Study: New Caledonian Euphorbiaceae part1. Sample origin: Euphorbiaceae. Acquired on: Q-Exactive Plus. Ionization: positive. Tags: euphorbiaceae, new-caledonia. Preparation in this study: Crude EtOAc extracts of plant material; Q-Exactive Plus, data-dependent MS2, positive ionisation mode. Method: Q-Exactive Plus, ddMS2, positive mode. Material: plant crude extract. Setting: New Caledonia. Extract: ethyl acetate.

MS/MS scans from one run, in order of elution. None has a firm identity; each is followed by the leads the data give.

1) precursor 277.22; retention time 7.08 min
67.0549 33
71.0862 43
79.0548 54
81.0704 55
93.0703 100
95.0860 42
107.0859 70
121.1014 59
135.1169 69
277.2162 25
Small ions: 71.0862 C5H11+. No formula scored well. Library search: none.

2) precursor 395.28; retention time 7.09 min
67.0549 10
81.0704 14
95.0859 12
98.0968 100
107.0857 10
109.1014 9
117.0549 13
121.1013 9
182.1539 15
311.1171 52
Small ions: 117.0549 C5H9O3+, 109.1014 C8H13+, 107.0857 C8H11+, 98.0968 C6H12N+, 95.0859 C7H11+, 81.0704 C6H9+. No formula scored well. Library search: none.

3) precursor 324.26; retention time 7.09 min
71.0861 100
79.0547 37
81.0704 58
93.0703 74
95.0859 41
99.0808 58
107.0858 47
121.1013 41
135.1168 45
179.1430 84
Small ions: 107.0858 C8H11+, 99.0808 C6H11O+, 95.0859 C7H11+, 93.0703 C7H9+, 81.0704 C6H9+, 79.0547 C6H7+, 71.0861 C5H11+. No formula scored well. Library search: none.

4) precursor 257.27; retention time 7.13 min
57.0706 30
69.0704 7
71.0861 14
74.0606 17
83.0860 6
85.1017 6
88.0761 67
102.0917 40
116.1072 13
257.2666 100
No formula scored well. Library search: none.

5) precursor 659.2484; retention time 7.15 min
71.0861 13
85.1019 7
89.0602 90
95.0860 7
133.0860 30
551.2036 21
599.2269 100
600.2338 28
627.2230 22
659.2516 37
Small ions: 95.0860 C7H11+, 89.0602 C4H9O2+, 71.0861 C5H11+. Commonly read as 89.0602 (polyethylene glycol unit), though other structures fit. No formula scored well. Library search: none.

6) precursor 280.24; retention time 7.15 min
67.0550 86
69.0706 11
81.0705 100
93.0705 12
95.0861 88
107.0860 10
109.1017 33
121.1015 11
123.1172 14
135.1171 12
Small ions: 123.1172 C9H15+, 109.1017 C8H13+, 107.0860 C8H11+, 95.0861 C7H11+, 93.0705 C7H9+, 81.0705 C6H9+. No formula scored well. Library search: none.

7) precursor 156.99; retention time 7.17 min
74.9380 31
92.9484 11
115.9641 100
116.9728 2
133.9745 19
Reads as inorganic or metal-containing ion. Confidence 0.80.

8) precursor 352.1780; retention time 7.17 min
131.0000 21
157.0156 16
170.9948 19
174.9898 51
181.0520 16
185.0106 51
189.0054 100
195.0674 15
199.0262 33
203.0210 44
Reads as metal adduct ion. Confidence 0.76.

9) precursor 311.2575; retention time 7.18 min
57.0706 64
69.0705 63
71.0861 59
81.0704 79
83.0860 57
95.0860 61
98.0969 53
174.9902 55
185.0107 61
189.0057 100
Small ions: 98.0969 C6H12N+, 95.0860 C7H11+, 83.0860 C6H11+, 81.0704 C6H9+, 71.0861 C5H11+. No formula scored well. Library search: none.

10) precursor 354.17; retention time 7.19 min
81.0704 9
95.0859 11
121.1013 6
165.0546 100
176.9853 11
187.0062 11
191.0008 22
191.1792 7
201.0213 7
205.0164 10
Small ions: 95.0859 C7H11+, 81.0704 C6H9+. No formula scored well. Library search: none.

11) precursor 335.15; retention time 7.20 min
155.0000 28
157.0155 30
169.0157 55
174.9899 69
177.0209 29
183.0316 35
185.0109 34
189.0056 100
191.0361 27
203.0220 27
Reads as nickel adduct ion (NiC16H27N3O+). Confidence 0.84.

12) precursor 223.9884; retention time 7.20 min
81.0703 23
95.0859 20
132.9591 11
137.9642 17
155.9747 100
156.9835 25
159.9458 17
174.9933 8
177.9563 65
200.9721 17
Reads as inorganic or metal-containing ion. Confidence 0.80.

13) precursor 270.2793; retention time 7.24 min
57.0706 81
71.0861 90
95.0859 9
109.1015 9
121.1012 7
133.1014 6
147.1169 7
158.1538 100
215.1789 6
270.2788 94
Small ions: 158.1538 C9H20NO+, 71.0861 C5H11+. No formula scored well. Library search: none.

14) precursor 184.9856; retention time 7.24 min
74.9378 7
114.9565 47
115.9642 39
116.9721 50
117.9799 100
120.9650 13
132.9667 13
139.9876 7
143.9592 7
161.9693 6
Reads as inorganic or metal-containing ion. Confidence 0.80.

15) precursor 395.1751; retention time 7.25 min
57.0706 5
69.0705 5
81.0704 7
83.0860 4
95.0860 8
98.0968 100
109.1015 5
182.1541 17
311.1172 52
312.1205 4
Small ions: 98.0968 C6H12N+, 95.0860 C7H11+, 81.0704 C6H9+. No formula scored well. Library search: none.

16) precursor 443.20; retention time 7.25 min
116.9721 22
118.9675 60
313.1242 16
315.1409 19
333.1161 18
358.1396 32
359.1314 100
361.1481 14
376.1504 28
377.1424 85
No formula scored well. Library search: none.

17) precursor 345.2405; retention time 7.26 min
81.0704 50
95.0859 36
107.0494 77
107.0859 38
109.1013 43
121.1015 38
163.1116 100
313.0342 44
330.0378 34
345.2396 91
Small ions: 163.1116 C11H15O+, 109.1013 C8H13+, 107.0859 C8H11+, 107.0494 C7H7O+, 95.0859 C7H11+, 81.0704 C6H9+. No formula scored well. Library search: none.

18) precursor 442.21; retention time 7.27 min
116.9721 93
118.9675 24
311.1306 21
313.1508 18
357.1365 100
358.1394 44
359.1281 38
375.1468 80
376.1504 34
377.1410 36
No formula scored well. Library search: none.

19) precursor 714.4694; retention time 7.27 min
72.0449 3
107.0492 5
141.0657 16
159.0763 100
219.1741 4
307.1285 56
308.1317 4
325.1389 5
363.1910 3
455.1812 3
Small ions: 159.0763 C6H11N2O3+, 141.0657 C6H9N2O2+, 107.0492 C7H7O+. No formula scored well. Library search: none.

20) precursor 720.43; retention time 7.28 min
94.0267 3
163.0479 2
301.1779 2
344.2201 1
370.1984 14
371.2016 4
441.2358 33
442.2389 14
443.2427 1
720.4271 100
Tentatively Antioxidant 697, CC(C)(C)c1cc(CCC(=O)OCCNC(=O)C(=O)NCCOC(=O)CCc2cc(C(C)(C)C)c(O)c(C(C)(C)C)c2)cc(C(C)(C)C)c1O or a related isomer (C40H60N2O8, [M+Na]+). What was isolated is the M+1 isotope of that ion. Confidence 0.52.

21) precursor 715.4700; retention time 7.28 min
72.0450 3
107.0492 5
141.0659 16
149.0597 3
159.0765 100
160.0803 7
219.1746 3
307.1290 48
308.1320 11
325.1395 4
Likely Antioxidant 697, CC(C)(C)c1cc(CCC(=O)OCCNC(=O)C(=O)NCCOC(=O)CCc2cc(C(C)(C)C)c(O)c(C(C)(C)C)c2)cc(C(C)(C)C)c1O (C40H60N2O8, [M+NH4]+). What was isolated is the M+1 isotope of that ion. Confidence 0.72.

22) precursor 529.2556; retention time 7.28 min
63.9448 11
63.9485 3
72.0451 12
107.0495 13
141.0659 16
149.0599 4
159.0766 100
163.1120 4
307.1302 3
Small ions: 159.0766 C6H11N2O3+, 141.0659 C6H9N2O2+, 107.0495 C7H7O+. No formula scored well. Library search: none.

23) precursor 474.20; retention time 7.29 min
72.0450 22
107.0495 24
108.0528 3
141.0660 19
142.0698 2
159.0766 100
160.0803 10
Small ions: 159.0766 C6H11N2O3+, 141.0660 C6H9N2O2+, 107.0495 C7H7O+, 72.0450 C3H6NO+. No formula scored well. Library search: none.

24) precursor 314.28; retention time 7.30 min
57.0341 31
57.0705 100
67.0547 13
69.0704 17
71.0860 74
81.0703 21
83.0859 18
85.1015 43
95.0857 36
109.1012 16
Small ions: 109.1012 C8H13+, 95.0857 C7H11+, 85.1015 C6H13+, 83.0859 C6H11+, 81.0703 C6H9+, 71.0860 C5H11+, 69.0704 C5H9+, 67.0547 C5H7+, 57.0705 C4H9+, 57.0341 C3H5O+. No formula scored well. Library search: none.

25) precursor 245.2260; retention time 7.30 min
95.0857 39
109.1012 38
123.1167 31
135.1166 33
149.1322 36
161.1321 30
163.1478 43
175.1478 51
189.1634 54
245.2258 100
Possibly a dimer of the ion at 123.1167. Small ions: 149.1322 C11H17+, 123.1167 C9H15+, 109.1012 C8H13+, 95.0857 C7H11+. No formula scored well. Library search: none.

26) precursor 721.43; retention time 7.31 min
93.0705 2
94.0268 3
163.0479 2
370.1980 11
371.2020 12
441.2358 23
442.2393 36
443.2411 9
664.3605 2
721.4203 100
Small ions: 93.0705 C7H9+. No formula scored well. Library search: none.

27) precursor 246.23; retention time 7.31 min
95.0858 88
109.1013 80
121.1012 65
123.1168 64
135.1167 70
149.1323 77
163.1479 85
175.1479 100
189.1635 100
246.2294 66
Tentative composition C18H29+. What was isolated is the M+1 isotope of that ion. Confidence 0.87.

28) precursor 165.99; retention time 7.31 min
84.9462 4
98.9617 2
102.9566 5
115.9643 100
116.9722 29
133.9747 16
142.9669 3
Reads as inorganic or metal-containing ion. Confidence 0.80.

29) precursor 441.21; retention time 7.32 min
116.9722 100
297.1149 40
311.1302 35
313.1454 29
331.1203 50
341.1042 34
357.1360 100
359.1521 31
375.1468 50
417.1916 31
No formula scored well. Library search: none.

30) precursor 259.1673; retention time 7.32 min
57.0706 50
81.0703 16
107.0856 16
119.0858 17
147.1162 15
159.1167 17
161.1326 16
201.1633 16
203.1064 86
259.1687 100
Small ions: 161.1326 C12H17+, 159.1167 C12H15+, 119.0858 C9H11+, 107.0856 C8H11+, 81.0703 C6H9+. No formula scored well. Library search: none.
